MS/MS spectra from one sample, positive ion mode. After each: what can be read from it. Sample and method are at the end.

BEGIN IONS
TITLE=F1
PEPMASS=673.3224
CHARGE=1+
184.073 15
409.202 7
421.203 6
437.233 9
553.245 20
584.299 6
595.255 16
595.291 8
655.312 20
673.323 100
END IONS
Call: Candidate ion formulas, none certain: C37H45N4O8+ (96% of fragment height). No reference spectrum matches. Retention time: 895 s.

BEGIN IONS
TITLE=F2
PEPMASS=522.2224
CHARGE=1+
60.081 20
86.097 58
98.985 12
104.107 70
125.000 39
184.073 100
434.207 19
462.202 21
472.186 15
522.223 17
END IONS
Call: Mass differences fit C2H4O2 to 462.202. By mass alone: 104.107 C5H14NO+, 86.097 C5H12N+, 60.081 C3H10N+. Commonly read as 104.107 (choline), though other structures fit. Candidate ion formulas, none certain: C24H38NNaO8P+ (97% of fragment height). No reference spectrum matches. Retention time: 877 s.

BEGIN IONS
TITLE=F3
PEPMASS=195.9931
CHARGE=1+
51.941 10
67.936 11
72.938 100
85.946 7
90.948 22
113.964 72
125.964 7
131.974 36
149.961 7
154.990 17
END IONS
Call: Likely inorganic or metal-containing ion. Retention time: 866 s.

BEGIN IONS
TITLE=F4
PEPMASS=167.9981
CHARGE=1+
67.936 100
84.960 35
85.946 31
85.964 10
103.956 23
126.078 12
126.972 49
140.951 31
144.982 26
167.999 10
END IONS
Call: Likely inorganic or metal-containing ion. Retention time: 888 s.

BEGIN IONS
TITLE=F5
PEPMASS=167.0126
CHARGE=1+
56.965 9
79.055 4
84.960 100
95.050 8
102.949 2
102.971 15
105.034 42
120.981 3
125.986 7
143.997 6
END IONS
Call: Likely inorganic or metal-containing ion. Retention time: 892 s.

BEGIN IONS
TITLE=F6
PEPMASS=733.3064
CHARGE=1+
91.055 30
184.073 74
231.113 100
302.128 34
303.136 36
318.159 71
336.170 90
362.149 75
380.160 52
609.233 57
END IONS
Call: By mass alone: 91.055 C7H7+. Commonly read as 91.055 (benzyl or tropylium), though other structures fit. No formula scored well. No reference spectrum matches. Retention time: 877 s.

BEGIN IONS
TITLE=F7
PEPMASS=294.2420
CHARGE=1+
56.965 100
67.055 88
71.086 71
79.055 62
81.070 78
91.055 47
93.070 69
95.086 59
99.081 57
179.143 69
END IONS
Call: Best ion formula, uncertain: C18H32NO2+. Retention time: 885 s.
Assigned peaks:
- 179.143 C12H19O+
- 99.081 C6H11O+
- 95.086 C7H11+
- 93.070 C7H9+
- 91.055 C7H7+
- 81.070 C6H9+
- 79.055 C6H7+
- 71.086 C5H11+
- 67.055 C5H7+

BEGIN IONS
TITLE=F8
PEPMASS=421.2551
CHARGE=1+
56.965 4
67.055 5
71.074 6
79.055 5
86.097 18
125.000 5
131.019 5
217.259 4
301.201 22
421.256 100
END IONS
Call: By mass alone: 86.097 C5H12N+, 79.055 C6H7+, 67.055 C5H7+. No formula scored well. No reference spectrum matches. Retention time: 869 s.

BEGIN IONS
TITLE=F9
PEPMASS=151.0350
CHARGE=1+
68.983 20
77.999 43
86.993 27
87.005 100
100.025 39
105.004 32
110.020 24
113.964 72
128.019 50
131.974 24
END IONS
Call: No formula scored well. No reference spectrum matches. Retention time: 892 s.

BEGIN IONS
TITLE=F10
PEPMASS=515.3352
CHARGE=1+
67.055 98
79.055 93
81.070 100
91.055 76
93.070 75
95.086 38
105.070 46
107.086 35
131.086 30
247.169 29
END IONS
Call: Best ion formula, uncertain: C31H47O6+. Retention time: 897 s.
Assigned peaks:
- 247.169 C16H23O2+
- 131.086 C10H11+
- 107.086 C8H11+
- 105.070 C8H9+
- 95.086 C7H11+
- 93.070 C7H9+
- 91.055 C7H7+
- 81.070 C6H9+
- 79.055 C6H7+
- 67.055 C5H7+

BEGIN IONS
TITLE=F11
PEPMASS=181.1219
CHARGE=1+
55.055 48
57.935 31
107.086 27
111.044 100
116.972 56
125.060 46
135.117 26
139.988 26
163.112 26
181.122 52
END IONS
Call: C11H17O2+; most likely C11H16O2 as [M+H]+. No structure assigned. Retention time: 880 s.
Assigned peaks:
- 181.122 C11H17O2+ precursor
- 163.112 C11H15O+ (loss of H2O)
- 135.117 C10H15+ (loss of CH2O2)
- 125.060 C7H9O2+ (loss of C4H8)
- 111.044 C6H7O2+ (loss of C5H10)
- 107.086 C8H11+ (loss of C3H6O2)
- 55.055 C4H7+

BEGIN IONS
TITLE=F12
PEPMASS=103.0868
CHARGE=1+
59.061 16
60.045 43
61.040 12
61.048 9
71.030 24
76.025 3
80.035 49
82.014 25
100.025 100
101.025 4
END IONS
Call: Best ion formula, uncertain: C4H11N2O+. This ion alone may not settle the call. Some main peaks are unassigned, so the spectrum may be mixed. Retention time: 891 s.

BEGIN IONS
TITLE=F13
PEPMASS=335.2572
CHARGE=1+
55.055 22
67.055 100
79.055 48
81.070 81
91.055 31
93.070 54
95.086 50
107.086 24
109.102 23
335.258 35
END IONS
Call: A weak lead: MG 18:3, C21H36O4, [M+H-H2O]+. Retention time: 888 s.
Assigned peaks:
- 335.258 C21H35O3+ precursor
- 109.102 C8H13+
- 107.086 C8H11+
- 95.086 C7H11+
- 93.070 C7H9+
- 91.055 C7H7+
- 81.070 C6H9+
- 79.055 C6H7+
- 67.055 C5H7+
- 55.055 C4H7+

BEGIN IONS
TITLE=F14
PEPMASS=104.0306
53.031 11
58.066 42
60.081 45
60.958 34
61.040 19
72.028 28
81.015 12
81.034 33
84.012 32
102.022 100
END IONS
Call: No formula scored well. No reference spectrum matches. Retention time: 867 s.

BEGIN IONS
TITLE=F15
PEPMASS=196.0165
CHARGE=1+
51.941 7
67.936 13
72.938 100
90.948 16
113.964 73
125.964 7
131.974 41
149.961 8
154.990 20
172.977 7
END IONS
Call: Likely inorganic or metal-containing ion. Retention time: 873 s.

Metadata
Sample origin: Arabidopsis thaliana
MS platform: Q Exactive
Material: leaves
Method: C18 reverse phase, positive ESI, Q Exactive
Treatment: wounding
Time: 1 h after wounding
Setting: far-red enriched light
Genotype: sulfotransferase 2a mutant
Extract: methanol-water (1:1)
Dataset: Athaliana WT mutant 0-6h positive mode
